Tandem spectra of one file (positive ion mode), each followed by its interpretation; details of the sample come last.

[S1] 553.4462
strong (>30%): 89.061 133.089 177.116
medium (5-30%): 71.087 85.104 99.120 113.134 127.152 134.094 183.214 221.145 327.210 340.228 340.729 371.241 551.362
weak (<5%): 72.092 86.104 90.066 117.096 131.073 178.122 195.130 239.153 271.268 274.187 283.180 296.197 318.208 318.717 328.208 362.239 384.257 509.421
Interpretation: Tentative composition C28H61N2O8+. Another ion of the same compound would help confirm this. RT = 7.4 min.
Annotated peaks: m/z 71.087 C5H11+; m/z 113.134 C8H17+; m/z 327.210 C13H31N2O7+; m/z 371.241 C15H35N2O8+ (loss of C13H26); m/z 509.421 C26H57N2O7+ (loss of C2H4O)

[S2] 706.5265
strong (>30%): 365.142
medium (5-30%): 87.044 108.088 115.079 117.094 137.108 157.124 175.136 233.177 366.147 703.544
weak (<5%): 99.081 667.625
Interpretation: Small ions: 157.124 C9H17O2+, 137.108 C8H13N2+, 87.044 C4H7O2+. RT = 9.2 min

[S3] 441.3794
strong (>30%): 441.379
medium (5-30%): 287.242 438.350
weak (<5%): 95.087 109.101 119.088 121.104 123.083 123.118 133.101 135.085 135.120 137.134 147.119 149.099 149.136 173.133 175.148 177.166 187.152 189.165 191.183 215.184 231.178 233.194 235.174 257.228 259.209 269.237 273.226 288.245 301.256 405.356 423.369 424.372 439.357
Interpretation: Neutral losses: H2O to 423.369, 2 H2O to 405.356. Small ions: 137.134 C10H17+, 123.118 C9H15+, 123.083 C8H11O+, 95.087 C7H11+. RT = 8.9 min

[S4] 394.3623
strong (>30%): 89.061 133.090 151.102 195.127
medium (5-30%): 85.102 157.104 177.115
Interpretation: Small ions: 89.061 C4H9O2+, 85.102 C6H13+. Often a marker: 89.061 (polyethylene glycol unit); isomers are possible. RT = 7.6 min

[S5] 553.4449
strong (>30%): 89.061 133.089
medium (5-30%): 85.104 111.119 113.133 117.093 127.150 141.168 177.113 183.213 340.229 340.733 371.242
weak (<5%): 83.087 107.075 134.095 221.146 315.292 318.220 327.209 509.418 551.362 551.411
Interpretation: Tentative composition C28H61N2O8+. Another ion of the same compound would help confirm this. RT = 7.5 min.
Annotated peaks: m/z 83.087 C6H11+; m/z 111.119 C8H15+; m/z 113.133 C8H17+; m/z 117.093 C6H13O2+; m/z 327.209 C13H31N2O7+; m/z 371.242 C15H35N2O8+ (loss of C13H26); m/z 509.418 C26H57N2O7+ (loss of C2H4O)

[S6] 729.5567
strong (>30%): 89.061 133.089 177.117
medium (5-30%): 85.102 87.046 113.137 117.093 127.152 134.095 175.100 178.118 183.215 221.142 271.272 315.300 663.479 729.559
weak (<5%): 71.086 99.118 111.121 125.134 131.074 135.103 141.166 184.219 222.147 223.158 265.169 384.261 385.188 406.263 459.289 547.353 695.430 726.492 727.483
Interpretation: Small ions: 89.061 C4H9O2+, 87.046 C4H7O2+, 85.102 C6H13+. Often a marker: 89.061 (polyethylene glycol unit); isomers are possible. RT = 7.4 min

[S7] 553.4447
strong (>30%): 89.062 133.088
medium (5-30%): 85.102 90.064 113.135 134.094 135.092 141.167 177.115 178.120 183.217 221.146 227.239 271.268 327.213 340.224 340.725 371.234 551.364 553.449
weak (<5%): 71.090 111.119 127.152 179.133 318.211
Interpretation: Tentative composition C28H61N2O8+. Another ion of the same compound would help confirm this. RT = 7.5 min.
Annotated peaks: m/z 85.102 C6H13+; m/z 111.119 C8H15+; m/z 227.239 C15H31O+; m/z 327.213 C13H31N2O7+; m/z 553.449 C28H61N2O8+ (precursor)

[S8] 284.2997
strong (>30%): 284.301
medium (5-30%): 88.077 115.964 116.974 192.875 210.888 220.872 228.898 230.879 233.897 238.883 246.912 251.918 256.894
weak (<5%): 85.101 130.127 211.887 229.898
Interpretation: Reads as inorganic or metal-containing ion. RT = 8.5 min

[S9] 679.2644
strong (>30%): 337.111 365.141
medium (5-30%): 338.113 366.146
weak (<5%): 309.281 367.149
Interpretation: Ranked ion formulas (unconfirmed): C33H43O15+, score 0.21. RT = 8.5 min

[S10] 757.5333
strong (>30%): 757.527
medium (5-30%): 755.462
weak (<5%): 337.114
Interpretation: Tentative composition C42H75N2NaO6P+. Another ion of the same compound would help confirm this. RT = 9.3 min

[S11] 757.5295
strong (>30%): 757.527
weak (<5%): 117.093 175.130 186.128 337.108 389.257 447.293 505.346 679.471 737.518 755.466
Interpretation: Tentative composition C42H75N2NaO6P+. Another ion of the same compound would help confirm this. RT = 9.4 min.
Annotated peaks: m/z 117.093 C6H13O2+; m/z 186.128 C13H16N+; m/z 757.527 C42H75N2NaO6P+ (precursor)

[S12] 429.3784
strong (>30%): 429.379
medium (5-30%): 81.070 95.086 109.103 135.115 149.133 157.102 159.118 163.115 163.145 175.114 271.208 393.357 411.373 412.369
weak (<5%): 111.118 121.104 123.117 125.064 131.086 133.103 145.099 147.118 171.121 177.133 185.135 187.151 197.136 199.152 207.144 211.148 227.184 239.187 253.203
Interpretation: C29H49O2+; most likely C29H48O2 as [M+H]+. No structure assigned. Likely class: Steroids and steroid derivatives. RT = 9.4 min.
Annotated peaks: m/z 81.070 C6H9+; m/z 95.086 C7H11+; m/z 109.103 C8H13+; m/z 111.118 C8H15+; m/z 123.117 C9H15+; m/z 131.086 C10H11+; m/z 133.103 C10H13+; m/z 135.115 C10H15+; m/z 147.118 C11H15+; m/z 149.133 C11H17+; m/z 157.102 C12H13+; m/z 159.118 C12H15+; m/z 185.135 C14H17+; m/z 211.148 C16H19+; m/z 271.208 C19H27O+ (loss of C10H22O); m/z 393.357 C29H45+ (loss of 2 H2O); m/z 429.379 C29H49O2+ (precursor)
Candidates for C29H48O2 [M+H]+, with the chance of each: CCC(CCC(C)C1CCC2C3C(=O)C=C4CC(O)CCC4(C)C3CCC12C)C(C)C (22%); 6alpha-hydroxystigmast-4-en-3-one, CCC(CCC(C)C1CCC2C3CC(O)C4=CC(=O)CCC4(C)C3CCC12C)C(C)C (10%); CCC(CCC(C)C1CCC2C3C(C=O)=C4CC(O)CCC4(C)C3CCC12C)C(C)C (5%); something else (63%)

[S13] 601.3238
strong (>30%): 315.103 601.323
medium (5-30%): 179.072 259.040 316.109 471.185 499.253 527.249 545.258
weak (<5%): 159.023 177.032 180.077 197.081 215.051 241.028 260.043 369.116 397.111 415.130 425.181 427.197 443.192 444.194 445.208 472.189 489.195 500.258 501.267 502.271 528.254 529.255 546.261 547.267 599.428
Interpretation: Neutral losses: C4H8 to 545.258. Ranked ion formulas (unconfirmed): C30H49O12+, score 0.37. RT = 8.2 min

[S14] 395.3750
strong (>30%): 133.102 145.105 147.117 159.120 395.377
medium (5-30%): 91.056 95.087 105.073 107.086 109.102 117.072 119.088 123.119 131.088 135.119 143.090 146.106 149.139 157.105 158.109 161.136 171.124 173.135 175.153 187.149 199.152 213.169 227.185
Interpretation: Small ions: 149.139 C5H17N4O+, 109.102 C8H13+, 95.087 C7H11+. RT = 7.7 min

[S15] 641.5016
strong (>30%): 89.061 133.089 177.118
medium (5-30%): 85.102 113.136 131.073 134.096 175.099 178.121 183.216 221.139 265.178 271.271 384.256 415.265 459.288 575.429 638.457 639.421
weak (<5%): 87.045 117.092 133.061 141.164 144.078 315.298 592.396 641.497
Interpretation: Small ions: 89.061 C4H9O2+, 85.102 C6H13+. Often a marker: 89.061 (polyethylene glycol unit); isomers are possible. RT = 7.3 min

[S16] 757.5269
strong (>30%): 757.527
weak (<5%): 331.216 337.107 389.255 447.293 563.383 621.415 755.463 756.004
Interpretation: Tentative composition C42H75N2NaO6P+. Another ion of the same compound would help confirm this. RT = 9.5 min

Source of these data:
Species: Homo sapiens
Mass spectrometer: maXis
Preparation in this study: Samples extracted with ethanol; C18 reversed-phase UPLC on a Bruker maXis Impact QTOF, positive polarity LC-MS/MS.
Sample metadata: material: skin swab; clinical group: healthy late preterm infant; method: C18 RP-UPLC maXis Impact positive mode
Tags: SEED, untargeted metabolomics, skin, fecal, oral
